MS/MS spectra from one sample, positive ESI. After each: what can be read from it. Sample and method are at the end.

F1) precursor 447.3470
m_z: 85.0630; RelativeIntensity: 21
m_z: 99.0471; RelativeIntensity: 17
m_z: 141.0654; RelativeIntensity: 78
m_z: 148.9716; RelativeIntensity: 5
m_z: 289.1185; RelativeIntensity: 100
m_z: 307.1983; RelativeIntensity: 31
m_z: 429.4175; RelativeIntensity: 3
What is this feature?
Ion formula probably C28H47O4+. This scan alone may not settle the call. Much of the strong signal is not assigned to this ion. RT = 4583 s

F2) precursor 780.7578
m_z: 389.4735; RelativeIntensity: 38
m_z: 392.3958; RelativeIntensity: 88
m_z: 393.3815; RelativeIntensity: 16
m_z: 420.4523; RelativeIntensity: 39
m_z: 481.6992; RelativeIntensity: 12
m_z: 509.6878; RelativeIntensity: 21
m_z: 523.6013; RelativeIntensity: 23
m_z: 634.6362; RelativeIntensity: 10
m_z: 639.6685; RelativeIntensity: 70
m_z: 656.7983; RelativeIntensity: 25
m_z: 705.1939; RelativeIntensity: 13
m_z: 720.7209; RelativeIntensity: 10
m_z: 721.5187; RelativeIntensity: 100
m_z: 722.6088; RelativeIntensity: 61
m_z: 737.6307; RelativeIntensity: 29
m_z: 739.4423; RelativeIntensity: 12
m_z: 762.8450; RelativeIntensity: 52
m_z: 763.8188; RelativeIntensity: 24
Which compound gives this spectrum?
Ion formula probably C53H98NO2+. This scan alone may not settle the call. Much of the strong signal is not assigned to this ion. RT = 4597 s

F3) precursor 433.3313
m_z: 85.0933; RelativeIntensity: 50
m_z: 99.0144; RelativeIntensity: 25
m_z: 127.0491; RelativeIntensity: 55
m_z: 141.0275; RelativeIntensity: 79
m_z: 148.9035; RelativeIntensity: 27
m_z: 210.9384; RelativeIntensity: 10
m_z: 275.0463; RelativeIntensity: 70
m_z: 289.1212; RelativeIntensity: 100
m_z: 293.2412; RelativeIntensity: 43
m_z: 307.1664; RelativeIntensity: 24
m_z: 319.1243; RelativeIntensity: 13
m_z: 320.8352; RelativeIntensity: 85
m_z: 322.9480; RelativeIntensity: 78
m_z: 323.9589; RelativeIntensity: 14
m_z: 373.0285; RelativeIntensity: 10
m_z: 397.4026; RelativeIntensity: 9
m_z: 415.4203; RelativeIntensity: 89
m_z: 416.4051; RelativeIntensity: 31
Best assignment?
Ion formula probably C27H45O4+. This scan alone may not settle the call. Much of the strong signal is not assigned to this ion. RT = 4612 s

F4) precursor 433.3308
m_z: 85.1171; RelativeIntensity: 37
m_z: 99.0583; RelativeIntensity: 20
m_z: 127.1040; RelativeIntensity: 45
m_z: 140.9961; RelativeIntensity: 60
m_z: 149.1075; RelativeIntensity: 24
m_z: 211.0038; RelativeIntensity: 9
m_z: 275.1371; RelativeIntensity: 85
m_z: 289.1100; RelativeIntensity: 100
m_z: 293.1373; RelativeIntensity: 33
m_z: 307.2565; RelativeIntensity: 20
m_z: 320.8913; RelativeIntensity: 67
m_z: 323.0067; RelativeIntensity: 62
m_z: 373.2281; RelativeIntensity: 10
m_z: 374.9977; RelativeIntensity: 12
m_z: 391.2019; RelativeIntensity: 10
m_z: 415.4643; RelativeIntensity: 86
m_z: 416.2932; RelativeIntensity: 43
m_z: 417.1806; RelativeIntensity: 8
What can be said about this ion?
Ion formula probably C27H45O4+. This scan alone may not settle the call. Much of the strong signal is not assigned to this ion. RT = 4552 s

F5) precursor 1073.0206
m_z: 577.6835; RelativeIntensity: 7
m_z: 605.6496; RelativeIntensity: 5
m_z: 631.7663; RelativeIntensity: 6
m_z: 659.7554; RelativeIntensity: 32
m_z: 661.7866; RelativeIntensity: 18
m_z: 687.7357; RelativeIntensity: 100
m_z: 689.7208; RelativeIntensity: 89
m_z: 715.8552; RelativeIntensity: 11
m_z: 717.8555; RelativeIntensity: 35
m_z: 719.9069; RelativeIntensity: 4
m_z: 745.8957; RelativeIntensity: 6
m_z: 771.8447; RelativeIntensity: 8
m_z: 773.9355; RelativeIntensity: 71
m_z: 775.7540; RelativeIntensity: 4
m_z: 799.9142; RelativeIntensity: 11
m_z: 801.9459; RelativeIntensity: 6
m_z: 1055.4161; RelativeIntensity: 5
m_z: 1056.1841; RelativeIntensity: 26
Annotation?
Ion formula probably C69H134NO6+. RT = 4518 s

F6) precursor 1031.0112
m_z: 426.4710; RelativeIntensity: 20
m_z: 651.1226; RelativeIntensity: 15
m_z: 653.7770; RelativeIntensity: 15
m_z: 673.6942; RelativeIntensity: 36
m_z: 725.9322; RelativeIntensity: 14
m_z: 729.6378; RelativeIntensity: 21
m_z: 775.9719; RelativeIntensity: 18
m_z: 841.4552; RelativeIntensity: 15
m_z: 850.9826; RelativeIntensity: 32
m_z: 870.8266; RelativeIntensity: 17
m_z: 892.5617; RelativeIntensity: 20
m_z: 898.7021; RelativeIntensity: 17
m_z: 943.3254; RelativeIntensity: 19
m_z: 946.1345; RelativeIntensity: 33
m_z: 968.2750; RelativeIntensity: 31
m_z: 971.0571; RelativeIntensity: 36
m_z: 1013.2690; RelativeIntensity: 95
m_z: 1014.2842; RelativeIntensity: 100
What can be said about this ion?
Ion formula probably C67H132NO5+. This scan alone may not settle the call. RT = 4550 s

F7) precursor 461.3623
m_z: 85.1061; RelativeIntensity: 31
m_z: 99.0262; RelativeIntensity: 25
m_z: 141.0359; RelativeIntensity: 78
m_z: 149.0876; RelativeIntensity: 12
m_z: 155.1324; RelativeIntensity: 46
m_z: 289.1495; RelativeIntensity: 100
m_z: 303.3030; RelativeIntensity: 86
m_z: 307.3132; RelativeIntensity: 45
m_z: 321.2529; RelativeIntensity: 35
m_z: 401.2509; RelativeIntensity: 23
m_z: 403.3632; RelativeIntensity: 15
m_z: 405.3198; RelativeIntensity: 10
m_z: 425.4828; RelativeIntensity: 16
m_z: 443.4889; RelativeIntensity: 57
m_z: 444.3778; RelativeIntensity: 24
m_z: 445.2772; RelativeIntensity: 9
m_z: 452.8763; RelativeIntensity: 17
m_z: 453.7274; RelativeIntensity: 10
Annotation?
Ion formula probably C29H49O4+. This scan alone may not settle the call. Much of the strong signal is not assigned to this ion. RT = 4621 s

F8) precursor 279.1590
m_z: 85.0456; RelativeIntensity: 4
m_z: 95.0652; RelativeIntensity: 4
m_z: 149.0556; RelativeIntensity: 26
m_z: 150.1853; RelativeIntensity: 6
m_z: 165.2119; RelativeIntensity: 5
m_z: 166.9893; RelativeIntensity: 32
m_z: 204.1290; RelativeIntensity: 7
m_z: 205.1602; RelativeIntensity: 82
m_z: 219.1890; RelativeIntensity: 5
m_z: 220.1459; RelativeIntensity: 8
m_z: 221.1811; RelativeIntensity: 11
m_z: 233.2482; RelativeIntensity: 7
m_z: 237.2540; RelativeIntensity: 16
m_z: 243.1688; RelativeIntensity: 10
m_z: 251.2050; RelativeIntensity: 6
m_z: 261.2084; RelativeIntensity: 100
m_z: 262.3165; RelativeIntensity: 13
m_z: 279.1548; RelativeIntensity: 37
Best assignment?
The ion is C16H23O4+. This scan alone may not settle the call. Much of the strong signal is not assigned to this ion. RT = 4554 s

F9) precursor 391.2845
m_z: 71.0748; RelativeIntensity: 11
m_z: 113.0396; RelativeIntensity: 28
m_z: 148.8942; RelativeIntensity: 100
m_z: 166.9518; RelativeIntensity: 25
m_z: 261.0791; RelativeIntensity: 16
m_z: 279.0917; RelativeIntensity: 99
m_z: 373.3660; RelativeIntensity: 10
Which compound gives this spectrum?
Ion formula probably C24H39O4+. This scan alone may not settle the call. Much of the strong signal is not assigned to this ion. RT = 4610 s

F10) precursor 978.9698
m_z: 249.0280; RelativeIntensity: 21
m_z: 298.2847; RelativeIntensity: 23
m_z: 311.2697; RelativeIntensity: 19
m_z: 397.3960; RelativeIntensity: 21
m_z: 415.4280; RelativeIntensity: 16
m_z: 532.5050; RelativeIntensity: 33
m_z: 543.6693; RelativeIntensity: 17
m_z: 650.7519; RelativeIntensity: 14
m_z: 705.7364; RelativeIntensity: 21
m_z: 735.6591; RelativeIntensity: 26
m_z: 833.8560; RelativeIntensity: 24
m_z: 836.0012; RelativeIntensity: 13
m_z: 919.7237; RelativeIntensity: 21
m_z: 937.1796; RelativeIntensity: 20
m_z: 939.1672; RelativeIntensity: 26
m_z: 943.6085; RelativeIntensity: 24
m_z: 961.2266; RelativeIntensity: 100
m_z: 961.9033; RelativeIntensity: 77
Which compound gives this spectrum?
Ion formula probably C63H126NO5+. The selected precursor is its M+2 isotope peak. RT = 4517 s

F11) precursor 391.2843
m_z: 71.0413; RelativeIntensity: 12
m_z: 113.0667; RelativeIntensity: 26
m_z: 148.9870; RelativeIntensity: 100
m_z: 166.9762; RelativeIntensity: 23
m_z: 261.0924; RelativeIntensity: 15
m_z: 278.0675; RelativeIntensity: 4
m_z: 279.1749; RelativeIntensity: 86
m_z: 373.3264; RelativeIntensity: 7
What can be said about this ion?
Ion formula probably C24H39O4+. This scan alone may not settle the call. Much of the strong signal is not assigned to this ion. RT = 4548 s

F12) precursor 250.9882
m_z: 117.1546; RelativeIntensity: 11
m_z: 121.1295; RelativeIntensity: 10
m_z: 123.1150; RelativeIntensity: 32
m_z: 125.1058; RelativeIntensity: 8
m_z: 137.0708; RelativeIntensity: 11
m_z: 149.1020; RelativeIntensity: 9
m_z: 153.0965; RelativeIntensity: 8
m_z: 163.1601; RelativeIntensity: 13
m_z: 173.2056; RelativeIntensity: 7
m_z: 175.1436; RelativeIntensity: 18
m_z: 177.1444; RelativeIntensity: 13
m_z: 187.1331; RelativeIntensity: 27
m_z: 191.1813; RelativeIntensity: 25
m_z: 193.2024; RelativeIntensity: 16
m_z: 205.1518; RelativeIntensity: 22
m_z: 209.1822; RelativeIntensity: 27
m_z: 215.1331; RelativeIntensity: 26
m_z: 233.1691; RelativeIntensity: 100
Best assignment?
Likely inorganic or metal-containing ion. This scan alone may not settle the call. Confidence 0.78. RT = 4576 s

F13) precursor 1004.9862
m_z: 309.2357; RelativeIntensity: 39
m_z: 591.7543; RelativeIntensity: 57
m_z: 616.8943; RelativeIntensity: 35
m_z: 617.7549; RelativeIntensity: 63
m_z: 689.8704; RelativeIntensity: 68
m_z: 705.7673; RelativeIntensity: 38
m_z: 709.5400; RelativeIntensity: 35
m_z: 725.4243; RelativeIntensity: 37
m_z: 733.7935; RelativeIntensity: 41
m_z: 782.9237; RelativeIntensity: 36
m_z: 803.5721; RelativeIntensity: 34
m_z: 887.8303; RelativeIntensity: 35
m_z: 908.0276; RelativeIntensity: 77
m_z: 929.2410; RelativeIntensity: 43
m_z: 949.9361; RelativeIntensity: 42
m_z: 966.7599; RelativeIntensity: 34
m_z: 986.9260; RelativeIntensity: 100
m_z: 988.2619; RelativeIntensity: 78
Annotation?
Ion formula probably C65H128NO5+. The selected precursor is its M+2 isotope peak. RT = 4519 s

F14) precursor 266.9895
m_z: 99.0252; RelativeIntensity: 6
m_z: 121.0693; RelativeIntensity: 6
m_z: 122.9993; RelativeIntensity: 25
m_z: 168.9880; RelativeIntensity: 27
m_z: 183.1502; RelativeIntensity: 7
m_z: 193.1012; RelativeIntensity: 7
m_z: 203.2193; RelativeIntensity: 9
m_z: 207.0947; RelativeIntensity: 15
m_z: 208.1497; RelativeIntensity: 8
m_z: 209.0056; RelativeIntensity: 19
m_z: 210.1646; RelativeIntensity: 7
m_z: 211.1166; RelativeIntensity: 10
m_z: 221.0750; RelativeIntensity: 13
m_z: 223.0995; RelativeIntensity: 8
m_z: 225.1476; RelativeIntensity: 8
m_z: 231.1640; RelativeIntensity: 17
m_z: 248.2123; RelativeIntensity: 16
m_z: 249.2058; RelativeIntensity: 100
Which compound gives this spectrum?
Likely inorganic or metal-containing ion. This scan alone may not settle the call. Confidence 0.78. RT = 4617 s

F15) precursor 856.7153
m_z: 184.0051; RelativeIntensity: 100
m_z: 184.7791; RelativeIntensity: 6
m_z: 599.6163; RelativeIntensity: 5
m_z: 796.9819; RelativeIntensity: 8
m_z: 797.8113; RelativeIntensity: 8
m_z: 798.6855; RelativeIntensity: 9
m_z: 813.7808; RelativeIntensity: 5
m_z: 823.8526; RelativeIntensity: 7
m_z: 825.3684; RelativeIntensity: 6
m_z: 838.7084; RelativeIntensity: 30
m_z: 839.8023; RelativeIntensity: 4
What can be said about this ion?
Ion formula probably C50H99NO7P+. This scan alone may not settle the call. RT = 4623 s

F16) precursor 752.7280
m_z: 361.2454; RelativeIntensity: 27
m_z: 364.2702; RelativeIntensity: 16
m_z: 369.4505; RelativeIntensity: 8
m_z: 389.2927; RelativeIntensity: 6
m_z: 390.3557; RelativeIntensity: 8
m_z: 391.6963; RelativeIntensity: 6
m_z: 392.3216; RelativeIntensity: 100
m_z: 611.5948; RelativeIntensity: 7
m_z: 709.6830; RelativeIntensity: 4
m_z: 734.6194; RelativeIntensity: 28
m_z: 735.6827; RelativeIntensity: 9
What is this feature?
Ion formula probably C51H94NO2+. Much of the strong signal is not assigned to this ion. RT = 4541 s

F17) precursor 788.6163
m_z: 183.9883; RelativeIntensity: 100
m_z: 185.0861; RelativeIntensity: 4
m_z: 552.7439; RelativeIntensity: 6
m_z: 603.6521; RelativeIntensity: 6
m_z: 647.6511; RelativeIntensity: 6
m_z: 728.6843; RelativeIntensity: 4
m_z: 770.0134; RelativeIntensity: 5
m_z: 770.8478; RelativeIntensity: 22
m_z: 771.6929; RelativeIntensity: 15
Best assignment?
Ion formula probably C44H87NO8P+. RT = 4581 s

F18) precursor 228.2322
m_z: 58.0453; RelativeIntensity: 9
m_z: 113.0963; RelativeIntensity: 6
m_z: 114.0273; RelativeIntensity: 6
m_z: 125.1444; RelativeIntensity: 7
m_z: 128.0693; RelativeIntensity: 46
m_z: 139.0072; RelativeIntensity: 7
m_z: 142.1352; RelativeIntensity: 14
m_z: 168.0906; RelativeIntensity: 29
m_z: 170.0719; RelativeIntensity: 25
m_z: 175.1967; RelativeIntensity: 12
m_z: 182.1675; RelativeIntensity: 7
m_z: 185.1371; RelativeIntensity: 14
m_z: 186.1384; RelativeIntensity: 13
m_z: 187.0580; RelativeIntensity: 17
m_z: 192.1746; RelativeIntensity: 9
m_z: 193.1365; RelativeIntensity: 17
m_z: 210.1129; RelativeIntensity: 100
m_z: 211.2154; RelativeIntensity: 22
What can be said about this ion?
Ion formula probably C14H30NO+. Much of the strong signal is not assigned to this ion. RT = 4630 s

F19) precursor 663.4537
m_z: 439.2040; RelativeIntensity: 7; label: C26H32O4P+
m_z: 495.2666; RelativeIntensity: 84; label: C30H40O4P+ loss of C12H24
m_z: 551.3298; RelativeIntensity: 100; label: C34H48O4P+ loss of C8H16
m_z: 607.3923; RelativeIntensity: 43; label: C38H56O4P+ loss of C4H8
m_z: 663.4557; RelativeIntensity: 6; label: C42H64O4P+ precursor
What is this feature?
[M+H]+ of C42H63O4P; best candidate, uncertain: Tris(2,4-di-tert-butylphenyl)phosphate, CC(C)(C)c1ccc(OP(=O)(Oc2ccc(C(C)(C)C)cc2C(C)(C)C)Oc2ccc(C(C)(C)C)cc2C(C)(C)C)c(C(C)(C)C)c1. Confidence 0.54. RT = 4524 s.
Structure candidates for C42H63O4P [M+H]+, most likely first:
- Tris(2,4-di-tert-butylphenyl)phosphate, CC(C)(C)c1ccc(OP(=O)(Oc2ccc(C(C)(C)C)cc2C(C)(C)C)Oc2ccc(C(C)(C)C)cc2C(C)(C)C)c(C(C)(C)C)c1 (0.54)
- tris(3,5-ditert-butylphenyl) phosphate, CC(C)(C)c1cc(OP(=O)(Oc2cc(C(C)(C)C)cc(C(C)(C)C)c2)Oc2cc(C(C)(C)C)cc(C(C)(C)C)c2)cc(C(C)(C)C)c1 (0.04)
- something else (0.42)

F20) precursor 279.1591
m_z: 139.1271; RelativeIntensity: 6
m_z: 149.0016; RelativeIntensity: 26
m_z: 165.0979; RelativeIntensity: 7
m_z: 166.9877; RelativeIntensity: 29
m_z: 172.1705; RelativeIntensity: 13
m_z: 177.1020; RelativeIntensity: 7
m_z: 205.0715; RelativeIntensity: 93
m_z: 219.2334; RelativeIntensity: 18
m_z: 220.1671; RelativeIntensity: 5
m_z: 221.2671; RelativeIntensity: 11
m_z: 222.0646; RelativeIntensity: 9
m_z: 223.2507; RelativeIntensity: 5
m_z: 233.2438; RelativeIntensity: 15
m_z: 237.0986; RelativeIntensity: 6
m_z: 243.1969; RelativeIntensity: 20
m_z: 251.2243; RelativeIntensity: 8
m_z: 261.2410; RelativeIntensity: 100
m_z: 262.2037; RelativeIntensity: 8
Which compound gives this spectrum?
The ion is C16H23O4+. This scan alone may not settle the call. Much of the strong signal is not assigned to this ion. RT = 4611 s

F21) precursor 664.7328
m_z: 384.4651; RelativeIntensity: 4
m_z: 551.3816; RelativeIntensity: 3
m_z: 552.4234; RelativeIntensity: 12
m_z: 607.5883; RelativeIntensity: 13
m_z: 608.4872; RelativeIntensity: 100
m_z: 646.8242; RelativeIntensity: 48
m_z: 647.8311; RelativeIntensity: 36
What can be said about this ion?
Likely inorganic or metal-containing ion. This scan alone may not settle the call. Confidence 0.78. RT = 4523 s

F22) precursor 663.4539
m_z: 439.2037; RelativeIntensity: 13; label: C26H32O4P+
m_z: 495.2659; RelativeIntensity: 100; label: C30H40O4P+ loss of C12H24
m_z: 551.3290; RelativeIntensity: 71; label: C34H48O4P+ loss of C8H16
m_z: 607.3915; RelativeIntensity: 19; label: C38H56O4P+ loss of C4H8
Identity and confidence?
[M+H]+ of C42H63O4P; best candidate, uncertain: Tris(2,4-di-tert-butylphenyl)phosphate, CC(C)(C)c1ccc(OP(=O)(Oc2ccc(C(C)(C)C)cc2C(C)(C)C)Oc2ccc(C(C)(C)C)cc2C(C)(C)C)c(C(C)(C)C)c1. Class: Organic phosphoric acids and derivatives. Confidence 0.54. RT = 4584 s.
Structure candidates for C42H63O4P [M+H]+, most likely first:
- Tris(2,4-di-tert-butylphenyl)phosphate, CC(C)(C)c1ccc(OP(=O)(Oc2ccc(C(C)(C)C)cc2C(C)(C)C)Oc2ccc(C(C)(C)C)cc2C(C)(C)C)c(C(C)(C)C)c1 (0.54)
- tris(3,5-ditert-butylphenyl) phosphate, CC(C)(C)c1cc(OP(=O)(Oc2cc(C(C)(C)C)cc(C(C)(C)C)c2)Oc2cc(C(C)(C)C)cc(C(C)(C)C)c2)cc(C(C)(C)C)c1 (0.04)
- something else (0.42)

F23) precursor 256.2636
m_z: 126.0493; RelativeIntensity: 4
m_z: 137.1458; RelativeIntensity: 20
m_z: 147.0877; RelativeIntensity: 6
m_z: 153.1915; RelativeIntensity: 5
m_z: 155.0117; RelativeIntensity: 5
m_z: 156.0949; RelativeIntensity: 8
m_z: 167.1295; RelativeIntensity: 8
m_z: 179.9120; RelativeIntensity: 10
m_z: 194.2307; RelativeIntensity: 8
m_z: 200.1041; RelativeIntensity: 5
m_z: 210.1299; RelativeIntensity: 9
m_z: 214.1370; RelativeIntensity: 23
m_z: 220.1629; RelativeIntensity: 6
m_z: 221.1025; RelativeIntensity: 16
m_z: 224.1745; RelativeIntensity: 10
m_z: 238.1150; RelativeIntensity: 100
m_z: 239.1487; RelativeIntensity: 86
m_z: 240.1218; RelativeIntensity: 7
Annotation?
Ion formula probably C16H34NO+. Much of the strong signal is not assigned to this ion. RT = 4587 s

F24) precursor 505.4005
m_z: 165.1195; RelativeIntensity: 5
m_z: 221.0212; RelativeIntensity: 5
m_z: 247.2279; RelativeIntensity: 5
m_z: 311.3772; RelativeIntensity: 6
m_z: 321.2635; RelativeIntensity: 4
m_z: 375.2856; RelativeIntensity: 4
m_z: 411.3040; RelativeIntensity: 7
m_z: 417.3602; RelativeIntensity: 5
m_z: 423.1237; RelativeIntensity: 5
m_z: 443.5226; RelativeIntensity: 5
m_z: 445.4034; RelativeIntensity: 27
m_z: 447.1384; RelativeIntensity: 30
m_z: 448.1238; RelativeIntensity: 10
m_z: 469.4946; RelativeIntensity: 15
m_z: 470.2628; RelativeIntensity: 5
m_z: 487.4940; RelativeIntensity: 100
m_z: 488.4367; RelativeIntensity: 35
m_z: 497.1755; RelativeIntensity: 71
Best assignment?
Ion formula probably C30H53N2O4+. This scan alone may not settle the call. Much of the strong signal is not assigned to this ion. RT = 4628 s

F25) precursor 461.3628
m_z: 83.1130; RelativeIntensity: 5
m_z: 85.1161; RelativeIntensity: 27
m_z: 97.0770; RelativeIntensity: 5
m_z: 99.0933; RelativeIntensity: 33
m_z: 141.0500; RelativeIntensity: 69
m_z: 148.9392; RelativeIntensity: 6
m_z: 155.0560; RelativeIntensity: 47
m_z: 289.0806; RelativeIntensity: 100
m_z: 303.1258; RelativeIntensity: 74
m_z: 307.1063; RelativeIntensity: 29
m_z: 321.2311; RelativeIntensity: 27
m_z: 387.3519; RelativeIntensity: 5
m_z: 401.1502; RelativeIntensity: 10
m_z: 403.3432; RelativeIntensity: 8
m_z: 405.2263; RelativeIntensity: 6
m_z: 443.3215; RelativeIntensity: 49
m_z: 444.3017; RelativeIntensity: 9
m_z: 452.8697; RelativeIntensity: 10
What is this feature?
Ion formula probably C29H49O4+. This scan alone may not settle the call. Much of the strong signal is not assigned to this ion. RT = 4560 s

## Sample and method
Sample origin: Homo sapiens
MS platform: LTQ Orbitrap Velos
Study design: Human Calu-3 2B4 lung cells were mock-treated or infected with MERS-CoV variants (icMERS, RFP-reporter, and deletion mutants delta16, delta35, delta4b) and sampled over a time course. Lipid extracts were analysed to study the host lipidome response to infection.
Treatment: MERS-CoV delta16 mutant infection
Time: 0 hours
Material: Calu-3 2B4 cells
Method: lipidomics, positive mode
Data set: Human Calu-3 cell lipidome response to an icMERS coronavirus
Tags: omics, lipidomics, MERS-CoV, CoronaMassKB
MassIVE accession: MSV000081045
